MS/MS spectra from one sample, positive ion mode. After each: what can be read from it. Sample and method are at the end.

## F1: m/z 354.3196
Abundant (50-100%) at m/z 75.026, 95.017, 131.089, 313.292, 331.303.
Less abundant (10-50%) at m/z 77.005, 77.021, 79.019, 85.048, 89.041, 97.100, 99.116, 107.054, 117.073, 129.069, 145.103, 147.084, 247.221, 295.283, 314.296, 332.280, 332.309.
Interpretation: Not annotated. Observed at 7.7 min.

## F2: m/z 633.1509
Abundant (50-100%) at m/z 633.154 [precursor].
Less abundant (10-50%) at m/z 225.043, 357.084.
Low abundance (0-10%) at m/z 113.136, 123.043, 157.101 [C12H13+], 183.014, 221.008 [C11H8ClNS+•], 223.057, 267.016 [C8H11Cl2N3O3+•], 269.009, 269.997, 285.017 [C13H6ClN4O2+], 299.047, 301.070, 319.225, 330.398, 337.240, 352.921, 356.069, 373.086, 447.113.
Interpretation: Tentative composition C33H31Cl2N4O3S+. This scan alone may not settle the call. Observed at 7.7 min.

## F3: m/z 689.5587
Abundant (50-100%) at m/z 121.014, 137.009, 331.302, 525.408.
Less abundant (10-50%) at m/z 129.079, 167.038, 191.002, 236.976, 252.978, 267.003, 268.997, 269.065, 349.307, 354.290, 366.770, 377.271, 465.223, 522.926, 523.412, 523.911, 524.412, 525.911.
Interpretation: Not annotated. Observed at 7.8 min.

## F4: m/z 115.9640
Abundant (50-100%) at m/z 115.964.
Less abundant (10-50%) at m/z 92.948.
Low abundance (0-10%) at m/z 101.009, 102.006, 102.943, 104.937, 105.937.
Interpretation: Reads as inorganic or metal-containing ion. This scan alone may not settle the call. Observed at 7.8 min.

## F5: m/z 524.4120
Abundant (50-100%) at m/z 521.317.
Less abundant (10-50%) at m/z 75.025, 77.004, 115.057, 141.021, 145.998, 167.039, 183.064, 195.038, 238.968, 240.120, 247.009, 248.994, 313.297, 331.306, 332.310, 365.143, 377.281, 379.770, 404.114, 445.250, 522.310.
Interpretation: Tentative composition C27H59NO6P+. This scan alone may not settle the call. Some main peaks are unassigned, so the spectrum may be mixed. Observed at 7.8 min.

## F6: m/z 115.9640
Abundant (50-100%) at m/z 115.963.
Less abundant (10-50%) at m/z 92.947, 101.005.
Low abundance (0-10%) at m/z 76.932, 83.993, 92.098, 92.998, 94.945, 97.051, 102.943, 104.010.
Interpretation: Reads as inorganic or metal-containing ion. This scan alone may not settle the call. Observed at 7.8 min.

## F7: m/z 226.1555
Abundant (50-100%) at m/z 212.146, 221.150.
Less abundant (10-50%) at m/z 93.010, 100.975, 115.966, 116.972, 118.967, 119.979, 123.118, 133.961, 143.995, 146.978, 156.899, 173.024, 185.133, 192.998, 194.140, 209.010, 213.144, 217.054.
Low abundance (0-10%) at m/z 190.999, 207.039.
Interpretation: Small ions: 123.118 C9H15+. Observed at 7.8 min.

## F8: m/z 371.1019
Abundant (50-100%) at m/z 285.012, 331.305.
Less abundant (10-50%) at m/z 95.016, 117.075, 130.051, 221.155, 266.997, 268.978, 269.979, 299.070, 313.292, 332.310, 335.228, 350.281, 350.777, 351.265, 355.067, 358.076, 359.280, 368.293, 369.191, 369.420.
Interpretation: Reads as siloxane background ion. This scan alone may not settle the call. Observed at 7.8 min.

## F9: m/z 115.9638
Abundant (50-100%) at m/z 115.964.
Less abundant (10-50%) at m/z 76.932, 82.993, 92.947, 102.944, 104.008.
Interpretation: Reads as inorganic or metal-containing ion. This scan alone may not settle the call. Observed at 7.9 min.

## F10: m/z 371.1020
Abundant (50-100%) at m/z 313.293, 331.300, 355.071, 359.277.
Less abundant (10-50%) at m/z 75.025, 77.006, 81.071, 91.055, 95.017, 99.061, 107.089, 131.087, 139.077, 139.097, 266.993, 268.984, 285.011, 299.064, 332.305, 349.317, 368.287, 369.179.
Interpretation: Reads as siloxane background ion. This scan alone may not settle the call. Observed at 7.9 min.

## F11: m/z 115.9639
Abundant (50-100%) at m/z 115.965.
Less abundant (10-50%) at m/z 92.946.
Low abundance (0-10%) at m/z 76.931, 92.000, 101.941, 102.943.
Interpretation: Reads as inorganic or metal-containing ion. This scan alone may not settle the call. Observed at 7.9 min.

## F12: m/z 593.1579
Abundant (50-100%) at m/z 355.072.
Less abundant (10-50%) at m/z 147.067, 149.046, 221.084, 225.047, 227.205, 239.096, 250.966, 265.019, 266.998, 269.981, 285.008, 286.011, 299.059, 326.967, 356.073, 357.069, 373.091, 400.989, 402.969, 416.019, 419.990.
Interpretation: Reads as siloxane background ion. This scan alone may not settle the call. Observed at 7.9 min.

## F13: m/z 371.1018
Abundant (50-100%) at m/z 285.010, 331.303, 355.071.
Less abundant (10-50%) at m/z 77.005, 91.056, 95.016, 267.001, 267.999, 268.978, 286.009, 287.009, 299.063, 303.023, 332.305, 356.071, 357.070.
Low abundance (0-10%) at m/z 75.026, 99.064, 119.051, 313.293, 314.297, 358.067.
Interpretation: Reads as siloxane background ion. Observed at 8.0 min.

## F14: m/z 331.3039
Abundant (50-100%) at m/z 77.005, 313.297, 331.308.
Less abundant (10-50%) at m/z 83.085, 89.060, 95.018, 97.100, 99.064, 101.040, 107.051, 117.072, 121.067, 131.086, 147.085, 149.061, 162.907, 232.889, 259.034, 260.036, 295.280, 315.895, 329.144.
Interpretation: Small ions: 131.086 C10H11+, 101.040 C8H5+, 89.060 C4H9O2+, 83.085 C6H11+. Observed at 8.0 min.

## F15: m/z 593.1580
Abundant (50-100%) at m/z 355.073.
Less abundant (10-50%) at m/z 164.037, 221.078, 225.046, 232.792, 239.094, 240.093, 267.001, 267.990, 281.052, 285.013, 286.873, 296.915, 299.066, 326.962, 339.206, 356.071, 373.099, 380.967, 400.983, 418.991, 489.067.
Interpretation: No confident match or formula. Observed at 8.0 min.

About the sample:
Mass spectrometer: maXis
Sample: run type: blank
Title: CMI - UVA Fecal Metabolomics 10.11.2018
MassIVE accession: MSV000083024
